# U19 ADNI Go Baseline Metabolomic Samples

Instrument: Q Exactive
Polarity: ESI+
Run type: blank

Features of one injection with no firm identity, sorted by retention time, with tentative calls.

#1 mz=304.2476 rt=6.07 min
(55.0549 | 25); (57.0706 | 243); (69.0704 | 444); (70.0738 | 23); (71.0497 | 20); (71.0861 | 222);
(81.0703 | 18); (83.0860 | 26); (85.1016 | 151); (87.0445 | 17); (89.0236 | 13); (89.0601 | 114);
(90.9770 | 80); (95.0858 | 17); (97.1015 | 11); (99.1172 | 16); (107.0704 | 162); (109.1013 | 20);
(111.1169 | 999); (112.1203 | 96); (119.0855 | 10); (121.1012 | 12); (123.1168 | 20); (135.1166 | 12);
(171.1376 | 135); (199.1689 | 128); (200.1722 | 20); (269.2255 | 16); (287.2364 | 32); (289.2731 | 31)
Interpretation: [M+NH4]+ of C16H30O4; a weak lead is 2,2,4-Trimethyl-1,3-pentadienol diisobutyrate, CC(C)C(=O)OCC(C)(C)C(OC(=O)C(C)C)C(C)C or something close to it. Confidence 0.52.
Possible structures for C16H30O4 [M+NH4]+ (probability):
- 2,2,4-Trimethyl-1,3-pentadienol diisobutyrate, CC(C)C(=O)OCC(C)(C)C(OC(=O)C(C)C)C(C)C, p=35%
- none of these, p=65%
Peaks:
- m/z 57.0706 C4H9+
- m/z 69.0704 C5H9+
- m/z 71.0861 C5H11+
- m/z 85.1016 C6H13+
- m/z 107.0704 C4H11O3+
- m/z 111.1169 C8H15+
- m/z 171.1376 C10H19O2+
- m/z 199.1689 C12H23O2+

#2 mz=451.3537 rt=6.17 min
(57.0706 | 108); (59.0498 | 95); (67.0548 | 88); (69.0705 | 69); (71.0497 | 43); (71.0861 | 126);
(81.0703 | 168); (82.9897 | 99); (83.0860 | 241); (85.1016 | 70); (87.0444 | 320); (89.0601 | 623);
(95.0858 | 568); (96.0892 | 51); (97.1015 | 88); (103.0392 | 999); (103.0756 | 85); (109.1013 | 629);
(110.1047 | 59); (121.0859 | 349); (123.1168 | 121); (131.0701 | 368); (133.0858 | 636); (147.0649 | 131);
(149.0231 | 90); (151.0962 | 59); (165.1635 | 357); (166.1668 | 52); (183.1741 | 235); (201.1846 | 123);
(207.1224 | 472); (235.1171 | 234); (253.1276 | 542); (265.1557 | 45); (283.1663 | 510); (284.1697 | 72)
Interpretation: Ion formula probably C26H47N2O4+. This spectrum alone may not be enough to confirm it. Confidence 0.51.
Peaks:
- m/z 57.0706 C4H9+
- m/z 59.0498 C3H7O+
- m/z 67.0548 C5H7+
- m/z 69.0705 C5H9+
- m/z 71.0497 C4H7O+
- m/z 71.0861 C5H11+
- m/z 81.0703 C6H9+
- m/z 83.0860 C6H11+
- m/z 85.1016 C6H13+
- m/z 87.0444 C4H7O2+
- m/z 95.0858 C7H11+
- m/z 97.1015 C7H13+
- m/z 103.0392 C4H7O3+
- m/z 103.0756 C5H11O2+
- m/z 109.1013 C8H13+
- m/z 131.0701 C6H11O3+
- m/z 147.0649 C6H11O4+
- m/z 149.0231 C8H5O3+
- m/z 151.0962 C6H15O4+
- m/z 165.1635 C12H21+
- m/z 183.1741 C12H23O+
- m/z 201.1846 C12H25O2+
- m/z 265.1557 C14H21N2O3+
- m/z 283.1663 C14H23N2O4+

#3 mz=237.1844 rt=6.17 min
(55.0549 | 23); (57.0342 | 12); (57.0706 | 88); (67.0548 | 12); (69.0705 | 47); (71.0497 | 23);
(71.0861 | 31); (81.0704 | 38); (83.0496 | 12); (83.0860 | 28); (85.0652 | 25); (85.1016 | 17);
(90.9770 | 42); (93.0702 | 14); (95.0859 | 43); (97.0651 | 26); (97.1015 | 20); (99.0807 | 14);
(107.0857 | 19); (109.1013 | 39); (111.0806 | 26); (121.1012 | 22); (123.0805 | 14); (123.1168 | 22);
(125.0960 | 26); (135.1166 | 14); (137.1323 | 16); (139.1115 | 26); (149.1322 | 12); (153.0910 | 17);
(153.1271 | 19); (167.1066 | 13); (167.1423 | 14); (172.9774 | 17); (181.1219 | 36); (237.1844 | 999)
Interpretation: Ion C15H25O2+, likely [M+H]+ of C15H24O2; structure open. Confidence 0.81.
Peaks:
- m/z 55.0549 C4H7+
- m/z 57.0342 C3H5O+
- m/z 57.0706 C4H9+
- m/z 67.0548 C5H7+
- m/z 69.0705 C5H9+
- m/z 71.0497 C4H7O+
- m/z 71.0861 C5H11+
- m/z 81.0704 C6H9+
- m/z 83.0496 C5H7O+
- m/z 83.0860 C6H11+
- m/z 85.0652 C5H9O+
- m/z 85.1016 C6H13+
- m/z 93.0702 C7H9+
- m/z 95.0859 C7H11+
- m/z 97.0651 C6H9O+
- m/z 97.1015 C7H13+
- m/z 99.0807 C6H11O+
- m/z 107.0857 C8H11+
- m/z 109.1013 C8H13+
- m/z 111.0806 C7H11O+
- m/z 123.0805 C8H11O+
- m/z 125.0960 C8H13O+
- m/z 137.1323 C10H17+
- m/z 139.1115 C9H15O+ (loss of C6H10O)
- m/z 149.1322 C11H17+ (loss of C4H8O2)
- m/z 153.0910 C9H13O2+ (loss of C6H12)
- m/z 153.1271 C10H17O+ (loss of C5H8O)
- m/z 167.1066 C10H15O2+ (loss of C5H10)
- m/z 167.1423 C11H19O+ (loss of C4H6O)
- m/z 181.1219 C11H17O2+ (loss of C4H8)
- m/z 237.1844 C15H25O2+ (precursor)

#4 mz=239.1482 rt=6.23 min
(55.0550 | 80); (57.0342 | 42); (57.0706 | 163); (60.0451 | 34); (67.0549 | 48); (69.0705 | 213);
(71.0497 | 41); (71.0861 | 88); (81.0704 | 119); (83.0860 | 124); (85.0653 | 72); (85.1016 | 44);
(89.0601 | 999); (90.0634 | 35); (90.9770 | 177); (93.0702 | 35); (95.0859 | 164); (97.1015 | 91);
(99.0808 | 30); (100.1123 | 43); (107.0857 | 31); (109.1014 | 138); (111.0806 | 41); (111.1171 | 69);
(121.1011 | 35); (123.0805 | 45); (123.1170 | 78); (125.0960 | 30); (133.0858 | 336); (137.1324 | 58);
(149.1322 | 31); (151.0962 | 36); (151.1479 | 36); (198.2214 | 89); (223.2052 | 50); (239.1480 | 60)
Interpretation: Likely pentaethylene glycol, OCCOCCOCCOCCOCCO (C10H22O6, [M+H]+). Confidence 0.76.
Possible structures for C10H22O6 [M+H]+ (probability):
- pentaethylene glycol, OCCOCCOCCOCCOCCO, p=76%
- none of these, p=24%
Peaks:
- m/z 55.0550 C4H7+
- m/z 57.0342 C3H5O+
- m/z 57.0706 C4H9+
- m/z 67.0549 C5H7+
- m/z 69.0705 C5H9+
- m/z 71.0497 C4H7O+
- m/z 71.0861 C5H11+
- m/z 81.0704 C6H9+
- m/z 83.0860 C6H11+
- m/z 85.0653 C5H9O+
- m/z 85.1016 C6H13+
- m/z 89.0601 C4H9O2+ from *CCOCCO
- m/z 95.0859 C7H11+
- m/z 97.1015 C7H13+
- m/z 109.1014 C8H13+
- m/z 111.0806 C7H11O+
- m/z 111.1171 C8H15+
- m/z 123.0805 C8H11O+
- m/z 133.0858 C6H13O3+ from *CCOCCOCCO
- m/z 239.1480 C10H23O6+ (precursor)

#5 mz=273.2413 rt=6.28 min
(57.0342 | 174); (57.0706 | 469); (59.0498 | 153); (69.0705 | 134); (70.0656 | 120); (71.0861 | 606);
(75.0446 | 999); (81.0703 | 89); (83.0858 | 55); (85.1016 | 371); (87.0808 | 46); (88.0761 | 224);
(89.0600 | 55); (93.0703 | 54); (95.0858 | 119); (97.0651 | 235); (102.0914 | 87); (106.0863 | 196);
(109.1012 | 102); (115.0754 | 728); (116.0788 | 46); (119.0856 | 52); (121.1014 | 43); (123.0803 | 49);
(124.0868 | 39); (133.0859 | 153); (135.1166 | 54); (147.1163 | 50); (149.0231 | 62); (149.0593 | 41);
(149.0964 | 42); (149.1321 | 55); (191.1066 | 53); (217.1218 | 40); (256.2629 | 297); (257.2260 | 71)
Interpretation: Fragments with one fitting formula: 133.0859 C6H13O3+, 115.0754 C6H11O2+, 89.0600 C4H9O2+, 85.1016 C6H13+, 83.0858 C6H11+, 75.0446 C3H7O2+, 71.0861 C5H11+, 70.0656 C4H8N+. Commonly read as 133.0859 (polyethylene glycol unit), though other structures fit.

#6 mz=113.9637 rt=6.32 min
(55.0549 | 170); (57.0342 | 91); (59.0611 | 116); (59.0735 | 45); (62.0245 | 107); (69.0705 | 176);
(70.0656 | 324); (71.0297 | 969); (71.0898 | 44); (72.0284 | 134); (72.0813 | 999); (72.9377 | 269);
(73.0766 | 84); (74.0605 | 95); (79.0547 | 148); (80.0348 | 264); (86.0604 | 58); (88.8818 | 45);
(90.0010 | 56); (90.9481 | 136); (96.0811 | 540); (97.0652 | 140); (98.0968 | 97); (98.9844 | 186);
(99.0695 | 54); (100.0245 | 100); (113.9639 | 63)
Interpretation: Unknown.

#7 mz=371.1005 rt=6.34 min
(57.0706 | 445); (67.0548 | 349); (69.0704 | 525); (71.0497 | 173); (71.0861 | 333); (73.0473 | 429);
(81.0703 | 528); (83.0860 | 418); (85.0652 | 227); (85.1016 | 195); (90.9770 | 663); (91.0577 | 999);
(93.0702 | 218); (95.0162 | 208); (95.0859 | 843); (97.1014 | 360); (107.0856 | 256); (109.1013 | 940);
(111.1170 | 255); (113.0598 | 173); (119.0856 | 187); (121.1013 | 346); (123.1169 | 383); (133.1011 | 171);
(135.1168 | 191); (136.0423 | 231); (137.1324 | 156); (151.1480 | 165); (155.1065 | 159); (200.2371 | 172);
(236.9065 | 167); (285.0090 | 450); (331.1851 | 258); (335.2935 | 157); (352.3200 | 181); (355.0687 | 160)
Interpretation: Fragments with one fitting formula: 155.1065 C9H15O2+, 151.1480 C11H19+, 137.1324 C10H17+, 133.1011 C10H13+, 119.0856 C9H11+, 113.0598 C6H9O2+, 111.1170 C8H15+, 109.1013 C8H13+, 107.0856 C8H11+, 97.1014 C7H13+, 95.0859 C7H11+, 93.0702 C7H9+, 85.1016 C6H13+, 85.0652 C5H9O+, 83.0860 C6H11+, 81.0703 C6H9+, 71.0861 C5H11+.

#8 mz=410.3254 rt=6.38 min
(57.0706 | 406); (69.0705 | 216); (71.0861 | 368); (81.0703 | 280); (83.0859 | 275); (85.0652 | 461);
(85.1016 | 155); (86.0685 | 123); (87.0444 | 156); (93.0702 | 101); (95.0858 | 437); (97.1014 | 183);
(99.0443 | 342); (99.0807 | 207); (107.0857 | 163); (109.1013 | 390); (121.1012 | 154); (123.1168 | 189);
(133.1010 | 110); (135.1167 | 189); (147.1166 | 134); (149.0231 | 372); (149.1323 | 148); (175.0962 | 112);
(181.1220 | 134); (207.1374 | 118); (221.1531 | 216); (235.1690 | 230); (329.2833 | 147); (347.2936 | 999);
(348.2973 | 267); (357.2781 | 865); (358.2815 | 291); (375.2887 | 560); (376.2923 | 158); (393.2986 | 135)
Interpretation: Ion C24H44NO4+, likely [M+NH4]+ of C24H40O4; structure open. Confidence 0.97.
Peaks:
- m/z 57.0706 C4H9+
- m/z 69.0705 C5H9+
- m/z 71.0861 C5H11+
- m/z 81.0703 C6H9+
- m/z 83.0859 C6H11+
- m/z 85.0652 C5H9O+
- m/z 85.1016 C6H13+
- m/z 87.0444 C4H7O2+
- m/z 93.0702 C7H9+
- m/z 95.0858 C7H11+
- m/z 97.1014 C7H13+
- m/z 99.0443 C5H7O2+
- m/z 99.0807 C6H11O+
- m/z 107.0857 C8H11+
- m/z 109.1013 C8H13+
- m/z 133.1010 C10H13+
- m/z 147.1166 C11H15+
- m/z 149.0231 C8H5O3+
- m/z 149.1323 C11H17+
- m/z 175.0962 C8H15O4+
- m/z 181.1220 C11H17O2+
- m/z 207.1374 C13H19O2+
- m/z 221.1531 C14H21O2+
- m/z 235.1690 C15H23O2+
- m/z 329.2833 C23H37O+ (loss of CH7NO3)
- m/z 357.2781 C24H37O2+ (loss of 2 H2O + NH3)
- m/z 375.2887 C24H39O3+ (loss of H2O + NH3)

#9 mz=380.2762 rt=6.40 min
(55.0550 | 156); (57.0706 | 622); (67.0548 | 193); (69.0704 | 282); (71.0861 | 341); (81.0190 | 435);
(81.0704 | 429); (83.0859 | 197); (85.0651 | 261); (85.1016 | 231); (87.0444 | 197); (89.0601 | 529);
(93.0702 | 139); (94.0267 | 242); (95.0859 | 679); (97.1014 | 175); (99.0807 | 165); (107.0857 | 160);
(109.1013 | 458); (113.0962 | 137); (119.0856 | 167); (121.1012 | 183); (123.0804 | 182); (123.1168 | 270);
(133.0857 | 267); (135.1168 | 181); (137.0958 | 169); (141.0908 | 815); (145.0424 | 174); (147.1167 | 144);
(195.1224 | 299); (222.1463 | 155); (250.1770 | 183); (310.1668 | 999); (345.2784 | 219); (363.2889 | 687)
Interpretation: Fragments with one fitting formula: 147.1167 C11H15+, 141.0908 C8H13O2+, 137.0958 C9H13O+, 133.0857 C6H13O3+, 123.0804 C8H11O+, 119.0856 C9H11+, 113.0962 C7H13O+, 109.1013 C8H13+, 107.0857 C8H11+, 99.0807 C6H11O+, 97.1014 C7H13+, 95.0859 C7H11+, 93.0702 C7H9+, 89.0601 C4H9O2+, 87.0444 C4H7O2+, 85.1016 C6H13+, 85.0651 C5H9O+, 83.0859 C6H11+, 81.0704 C6H9+, 69.0704 C5H9+. Commonly read as 133.0857 (polyethylene glycol unit), 89.0601 (polyethylene glycol unit), though other structures fit.

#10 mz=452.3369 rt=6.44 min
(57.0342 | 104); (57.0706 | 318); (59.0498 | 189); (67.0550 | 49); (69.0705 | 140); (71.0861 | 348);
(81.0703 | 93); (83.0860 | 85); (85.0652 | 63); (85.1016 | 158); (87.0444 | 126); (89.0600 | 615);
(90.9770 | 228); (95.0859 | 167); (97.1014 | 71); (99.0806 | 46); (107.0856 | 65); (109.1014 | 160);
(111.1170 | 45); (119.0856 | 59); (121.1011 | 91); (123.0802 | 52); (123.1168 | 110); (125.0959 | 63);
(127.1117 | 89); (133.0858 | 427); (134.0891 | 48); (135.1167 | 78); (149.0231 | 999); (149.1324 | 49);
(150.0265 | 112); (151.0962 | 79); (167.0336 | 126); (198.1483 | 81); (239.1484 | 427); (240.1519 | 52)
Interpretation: Ion C26H46NO5+, likely [M+NH4]+ of C26H42O5; structure open. Confidence 0.75.
Peaks:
- m/z 57.0342 C3H5O+
- m/z 57.0706 C4H9+
- m/z 59.0498 C3H7O+
- m/z 67.0550 C5H7+
- m/z 69.0705 C5H9+
- m/z 71.0861 C5H11+
- m/z 81.0703 C6H9+
- m/z 83.0860 C6H11+
- m/z 85.0652 C5H9O+
- m/z 85.1016 C6H13+
- m/z 87.0444 C4H7O2+
- m/z 95.0859 C7H11+
- m/z 97.1014 C7H13+
- m/z 99.0806 C6H11O+
- m/z 107.0856 C8H11+
- m/z 109.1014 C8H13+
- m/z 111.1170 C8H15+
- m/z 119.0856 C9H11+
- m/z 123.0802 C8H11O+
- m/z 125.0959 C8H13O+
- m/z 127.1117 C8H15O+
- m/z 149.0231 C8H5O3+
- m/z 149.1324 C11H17+
- m/z 151.0962 C6H15O4+
- m/z 167.0336 C8H7O4+
- m/z 198.1483 C11H20NO2+

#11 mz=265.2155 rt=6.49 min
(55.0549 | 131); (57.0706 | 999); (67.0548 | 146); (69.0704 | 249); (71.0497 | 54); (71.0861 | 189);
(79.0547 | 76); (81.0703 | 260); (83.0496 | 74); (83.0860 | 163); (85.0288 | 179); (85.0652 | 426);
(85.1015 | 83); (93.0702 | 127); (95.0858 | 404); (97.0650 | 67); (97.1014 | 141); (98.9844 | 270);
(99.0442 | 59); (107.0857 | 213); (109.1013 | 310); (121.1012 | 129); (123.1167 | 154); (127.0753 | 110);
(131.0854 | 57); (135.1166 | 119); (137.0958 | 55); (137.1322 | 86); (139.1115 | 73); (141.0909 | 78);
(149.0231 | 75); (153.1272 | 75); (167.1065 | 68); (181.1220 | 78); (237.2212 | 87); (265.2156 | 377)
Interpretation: Ion formula probably C17H29O2+. This spectrum alone may not be enough to confirm it. Confidence 0.74.
Peaks:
- m/z 55.0549 C4H7+
- m/z 57.0706 C4H9+
- m/z 67.0548 C5H7+
- m/z 69.0704 C5H9+
- m/z 71.0497 C4H7O+
- m/z 71.0861 C5H11+
- m/z 79.0547 C6H7+
- m/z 81.0703 C6H9+
- m/z 83.0496 C5H7O+
- m/z 83.0860 C6H11+
- m/z 85.0288 C4H5O2+
- m/z 85.0652 C5H9O+
- m/z 85.1015 C6H13+
- m/z 93.0702 C7H9+
- m/z 95.0858 C7H11+
- m/z 97.0650 C6H9O+
- m/z 97.1014 C7H13+
- m/z 99.0442 C5H7O2+
- m/z 107.0857 C8H11+
- m/z 109.1013 C8H13+
- m/z 127.0753 C7H11O2+
- m/z 131.0854 C10H11+
- m/z 137.0958 C9H13O+
- m/z 137.1322 C10H17+
- m/z 139.1115 C9H15O+
- m/z 141.0909 C8H13O2+
- m/z 153.1272 C10H17O+
- m/z 167.1065 C10H15O2+ (loss of C7H14)
- m/z 181.1220 C11H17O2+ (loss of C6H12)
- m/z 237.2212 C16H29O+ (loss of CO)
- m/z 265.2156 C17H29O2+ (precursor)

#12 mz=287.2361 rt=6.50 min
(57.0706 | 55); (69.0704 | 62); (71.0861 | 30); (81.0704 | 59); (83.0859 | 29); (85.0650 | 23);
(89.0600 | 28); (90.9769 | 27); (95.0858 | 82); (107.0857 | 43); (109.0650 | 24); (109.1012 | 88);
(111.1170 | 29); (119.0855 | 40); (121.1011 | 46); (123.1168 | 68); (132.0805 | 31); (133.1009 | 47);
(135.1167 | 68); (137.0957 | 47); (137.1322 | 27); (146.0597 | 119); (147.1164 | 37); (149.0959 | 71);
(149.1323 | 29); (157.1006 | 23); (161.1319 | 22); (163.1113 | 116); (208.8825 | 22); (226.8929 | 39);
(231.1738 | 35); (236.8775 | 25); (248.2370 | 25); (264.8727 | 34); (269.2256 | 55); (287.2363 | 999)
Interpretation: Composition C20H31O+; not identified further. Confidence 1.00.
Possible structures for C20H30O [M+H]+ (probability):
- CC12C=CC3(CCC4C(C)(C)CCCC4(C)C3CC1)C2=O, p=7%
- C=C1CC23CCC4C(C)(C)CCCC4(C)C2C(=O)CC1C3, p=4%
- none of these, p=89%
Peaks:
- m/z 57.0706 C4H9+
- m/z 69.0704 C5H9+
- m/z 71.0861 C5H11+
- m/z 81.0704 C6H9+
- m/z 83.0859 C6H11+
- m/z 85.0650 C5H9O+
- m/z 95.0858 C7H11+
- m/z 107.0857 C8H11+
- m/z 109.0650 C7H9O+
- m/z 109.1012 C8H13+
- m/z 111.1170 C8H15+
- m/z 119.0855 C9H11+
- m/z 133.1009 C10H13+
- m/z 137.0957 C9H13O+
- m/z 137.1322 C10H17+
- m/z 147.1164 C11H15+
- m/z 149.0959 C10H13O+
- m/z 149.1323 C11H17+
- m/z 157.1006 C12H13+
- m/z 161.1319 C12H17+
- m/z 163.1113 C11H15O+
- m/z 231.1738 C16H23O+ (loss of C4H8)
- m/z 287.2363 C20H31O+ (precursor)

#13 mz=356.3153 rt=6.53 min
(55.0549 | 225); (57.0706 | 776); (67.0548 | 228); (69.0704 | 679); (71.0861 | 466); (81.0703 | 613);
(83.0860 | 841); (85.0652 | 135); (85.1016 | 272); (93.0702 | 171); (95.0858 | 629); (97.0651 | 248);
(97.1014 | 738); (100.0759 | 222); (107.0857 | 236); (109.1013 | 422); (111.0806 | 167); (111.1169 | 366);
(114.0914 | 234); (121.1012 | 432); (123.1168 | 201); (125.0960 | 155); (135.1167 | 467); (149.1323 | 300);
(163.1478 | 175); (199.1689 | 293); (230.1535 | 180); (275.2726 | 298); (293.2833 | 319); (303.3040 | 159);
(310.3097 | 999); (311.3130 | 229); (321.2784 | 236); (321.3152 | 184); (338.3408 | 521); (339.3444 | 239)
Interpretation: Ion C21H42NO3+, likely [M+H]+ of C21H41NO3; structure open. Confidence 0.90.
Peaks:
- m/z 55.0549 C4H7+
- m/z 57.0706 C4H9+
- m/z 67.0548 C5H7+
- m/z 69.0704 C5H9+
- m/z 71.0861 C5H11+
- m/z 81.0703 C6H9+
- m/z 83.0860 C6H11+
- m/z 85.0652 C5H9O+
- m/z 85.1016 C6H13+
- m/z 93.0702 C7H9+
- m/z 95.0858 C7H11+
- m/z 97.0651 C6H9O+
- m/z 97.1014 C7H13+
- m/z 100.0759 C5H10NO+
- m/z 107.0857 C8H11+
- m/z 109.1013 C8H13+
- m/z 111.0806 C7H11O+
- m/z 111.1169 C8H15+
- m/z 114.0914 C6H12NO+
- m/z 125.0960 C8H13O+
- m/z 149.1323 C11H17+
- m/z 163.1478 C12H19+
- m/z 199.1689 C12H23O2+
- m/z 275.2726 C20H35+ (loss of CH7NO3)
- m/z 293.2833 C20H37O+ (loss of CH5NO2)
- m/z 321.2784 C21H37O2+ (loss of H2O + NH3)

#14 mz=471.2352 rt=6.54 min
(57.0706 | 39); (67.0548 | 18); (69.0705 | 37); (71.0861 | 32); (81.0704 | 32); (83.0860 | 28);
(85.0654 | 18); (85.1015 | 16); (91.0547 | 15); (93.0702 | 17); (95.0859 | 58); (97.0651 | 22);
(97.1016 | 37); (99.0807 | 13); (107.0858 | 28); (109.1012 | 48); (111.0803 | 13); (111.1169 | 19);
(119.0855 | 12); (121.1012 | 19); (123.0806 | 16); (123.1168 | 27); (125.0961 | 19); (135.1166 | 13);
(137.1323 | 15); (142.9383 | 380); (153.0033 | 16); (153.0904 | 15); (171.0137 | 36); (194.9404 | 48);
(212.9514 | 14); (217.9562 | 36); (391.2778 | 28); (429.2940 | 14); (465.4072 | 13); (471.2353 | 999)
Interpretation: Fragments with one fitting formula: 111.1169 C8H15+, 109.1012 C8H13+, 107.0858 C8H11+, 97.1016 C7H13+, 97.0651 C6H9O+, 95.0859 C7H11+, 83.0860 C6H11+, 81.0704 C6H9+.

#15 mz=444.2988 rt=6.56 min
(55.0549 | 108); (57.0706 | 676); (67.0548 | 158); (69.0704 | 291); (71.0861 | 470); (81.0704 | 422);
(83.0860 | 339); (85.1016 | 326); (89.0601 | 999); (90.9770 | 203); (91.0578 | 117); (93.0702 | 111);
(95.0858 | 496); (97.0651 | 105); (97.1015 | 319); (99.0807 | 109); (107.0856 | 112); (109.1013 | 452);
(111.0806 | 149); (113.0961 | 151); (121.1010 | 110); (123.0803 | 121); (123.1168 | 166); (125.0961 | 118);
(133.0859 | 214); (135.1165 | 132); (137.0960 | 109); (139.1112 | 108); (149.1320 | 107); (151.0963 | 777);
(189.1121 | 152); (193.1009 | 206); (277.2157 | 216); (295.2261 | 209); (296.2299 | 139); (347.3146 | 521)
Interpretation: Fragments with one fitting formula: 137.0960 C9H13O+, 133.0859 C6H13O3+, 125.0961 C8H13O+, 123.0803 C8H11O+, 113.0961 C7H13O+, 111.0806 C7H11O+, 109.1013 C8H13+, 107.0856 C8H11+, 99.0807 C6H11O+, 97.1015 C7H13+, 97.0651 C6H9O+, 95.0858 C7H11+, 93.0702 C7H9+, 89.0601 C4H9O2+, 85.1016 C6H13+, 83.0860 C6H11+, 81.0704 C6H9+, 71.0861 C5H11+, 69.0704 C5H9+. Commonly read as 133.0859 (polyethylene glycol unit), 89.0601 (polyethylene glycol unit), though other structures fit.

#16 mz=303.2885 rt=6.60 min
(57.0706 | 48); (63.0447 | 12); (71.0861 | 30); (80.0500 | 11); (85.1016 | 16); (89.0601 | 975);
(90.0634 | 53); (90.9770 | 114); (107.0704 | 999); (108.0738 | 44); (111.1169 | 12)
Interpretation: [M+H]+ of C18H38O3; a weak lead is 2-(2-tetradecoxyethoxy)ethanol, CCCCCCCCCCCCCCOCCOCCO or something close to it. Confidence 0.51.
Possible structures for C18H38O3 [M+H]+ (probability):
- 2-(2-tetradecoxyethoxy)ethanol, CCCCCCCCCCCCCCOCCOCCO, p=51%
- none of these, p=49%
Peaks:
- m/z 57.0706 C4H9+
- m/z 107.0704 C4H11O3+
